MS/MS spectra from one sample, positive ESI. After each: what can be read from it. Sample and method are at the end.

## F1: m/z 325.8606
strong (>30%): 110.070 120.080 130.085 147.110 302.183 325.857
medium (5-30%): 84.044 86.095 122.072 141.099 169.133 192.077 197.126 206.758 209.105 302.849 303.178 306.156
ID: Small ions: 120.080 C8H10N+, 86.095 C5H12N+, 84.044 C4H6NO+. tR 3.7 min.

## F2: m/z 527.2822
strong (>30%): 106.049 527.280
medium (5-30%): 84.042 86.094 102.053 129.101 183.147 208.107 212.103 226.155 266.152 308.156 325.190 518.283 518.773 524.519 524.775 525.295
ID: Small ions: 106.049 C3H8NO3+, 102.053 C4H8NO2+. tR 3.7 min.

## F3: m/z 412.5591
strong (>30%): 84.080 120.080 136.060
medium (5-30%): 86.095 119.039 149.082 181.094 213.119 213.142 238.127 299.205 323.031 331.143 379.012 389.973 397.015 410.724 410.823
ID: Small ions: 120.080 C8H10N+, 86.095 C5H12N+, 84.080 C5H10N+. tR 3.7 min.

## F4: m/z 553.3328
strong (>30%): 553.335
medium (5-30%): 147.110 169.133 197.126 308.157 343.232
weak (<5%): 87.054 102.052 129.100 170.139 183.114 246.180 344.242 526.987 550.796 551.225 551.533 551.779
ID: Small ions: 169.133 C9H17N2O+, 87.054 C3H7N2O+. tR 3.7 min.

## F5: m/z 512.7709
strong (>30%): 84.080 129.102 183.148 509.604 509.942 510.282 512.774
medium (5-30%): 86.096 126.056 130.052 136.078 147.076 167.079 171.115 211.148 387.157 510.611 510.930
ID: Small ions: 86.096 C5H12N+, 84.080 C5H10N+. tR 3.7 min.

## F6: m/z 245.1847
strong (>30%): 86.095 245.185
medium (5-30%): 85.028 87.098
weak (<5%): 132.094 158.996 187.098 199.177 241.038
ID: [M+H]+ of C12H24N2O3; a weak lead is Leucylleucine, CC(C)CC(N)C(=O)NC(CC(C)C)C(=O)O or something close to it. Class: Carboxylic acids and derivatives. This scan alone may not settle the call. tR 3.7 min.
Assigned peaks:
  245.185 precursor
  86.095 C5H12N+ (C7H13NO3 lost)
  85.028 C4H5O2+ (C8H20N2O lost)
Chance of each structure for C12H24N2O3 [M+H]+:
  Leucylleucine, CC(C)CC(N)C(=O)NC(CC(C)C)C(=O)O: 0.08
  H-Leu-Ile-OH, CCC(C)C(NC(=O)C(N)CC(C)C)C(=O)O: 0.03
  none of these: 0.89

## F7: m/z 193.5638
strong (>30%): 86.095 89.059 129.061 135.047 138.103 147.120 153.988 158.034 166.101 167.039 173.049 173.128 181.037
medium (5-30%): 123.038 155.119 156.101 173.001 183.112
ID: Unassigned. tR 3.8 min.

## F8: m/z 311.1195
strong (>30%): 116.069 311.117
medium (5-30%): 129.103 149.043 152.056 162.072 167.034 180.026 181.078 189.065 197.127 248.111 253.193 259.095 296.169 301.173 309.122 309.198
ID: Small ions: 116.069 C5H10NO2+. tR 3.8 min.

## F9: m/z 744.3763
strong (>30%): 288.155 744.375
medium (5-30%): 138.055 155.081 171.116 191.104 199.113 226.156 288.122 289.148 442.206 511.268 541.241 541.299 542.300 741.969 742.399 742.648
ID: Precursor loses C8H13NO5 to 541.299. Small ions: 171.116 C13H15+, 138.055 C7H8NO2+. tR 3.8 min.

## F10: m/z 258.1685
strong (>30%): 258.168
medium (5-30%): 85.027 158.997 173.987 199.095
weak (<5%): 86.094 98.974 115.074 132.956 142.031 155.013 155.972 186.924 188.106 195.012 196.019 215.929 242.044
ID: Tentative composition C13H24NO4+. tR 3.8 min.

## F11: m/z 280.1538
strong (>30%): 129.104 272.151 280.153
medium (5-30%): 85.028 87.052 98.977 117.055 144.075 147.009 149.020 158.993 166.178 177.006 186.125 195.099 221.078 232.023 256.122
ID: Tentative composition C15H22NO4+. Much of the strong signal is not assigned to this ion. tR 3.8 min.

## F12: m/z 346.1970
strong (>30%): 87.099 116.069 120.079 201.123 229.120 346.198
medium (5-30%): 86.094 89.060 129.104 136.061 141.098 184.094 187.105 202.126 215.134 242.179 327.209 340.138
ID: Small ions: 116.069 C5H10NO2+, 89.060 C4H9O2+. Ranked ion formulas (unconfirmed): C15H28N3O6+, score 0.09. tR 3.8 min.

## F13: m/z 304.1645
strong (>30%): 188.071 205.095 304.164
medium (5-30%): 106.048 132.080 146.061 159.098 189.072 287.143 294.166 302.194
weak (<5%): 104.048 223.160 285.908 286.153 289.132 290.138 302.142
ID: Likely Val-trp, CC(C)C(N)C(=O)NC(Cc1c[nH]c2ccccc12)C(=O)O or a close isomer (C16H21N3O3, [M+H]+). Class: Carboxylic acids and derivatives. tR 3.9 min.
Assigned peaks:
  304.164 precursor
  286.153 C16H20N3O2+ (H2O lost)
  205.095 C11H13N2O2+ (C5H9NO lost)
  188.071 C11H10NO2+ (C5H12N2O lost)
  132.080 C9H10N+ (C7H12N2O3 lost)
  106.048 C3H8NO3+ (C13H14N2 lost)
Chance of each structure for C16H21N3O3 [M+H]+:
  Val-trp, CC(C)C(N)C(=O)NC(Cc1c[nH]c2ccccc12)C(=O)O: 0.43
  2-(2-aminopentanoylamino)-3-(1H-indol-3-yl)propanoic acid, CCCC(N)C(=O)NC(Cc1c[nH]c2ccccc12)C(=O)O: 0.10
  none of these: 0.47

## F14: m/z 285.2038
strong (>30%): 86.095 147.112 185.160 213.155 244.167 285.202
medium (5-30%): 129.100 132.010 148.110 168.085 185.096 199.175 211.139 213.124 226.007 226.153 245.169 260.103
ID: Small ions: 86.095 C5H12N+. tR 3.9 min.

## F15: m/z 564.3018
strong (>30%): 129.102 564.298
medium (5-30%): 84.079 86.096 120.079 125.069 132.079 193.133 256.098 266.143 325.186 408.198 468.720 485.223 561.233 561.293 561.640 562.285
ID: Tentative composition C28H48NNaO7P+. This scan alone may not settle the call. tR 3.9 min.

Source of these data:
Source: Mus musculus
Mass spectrometer: maXis
Sample: health: autism spectrum disorder model
Project: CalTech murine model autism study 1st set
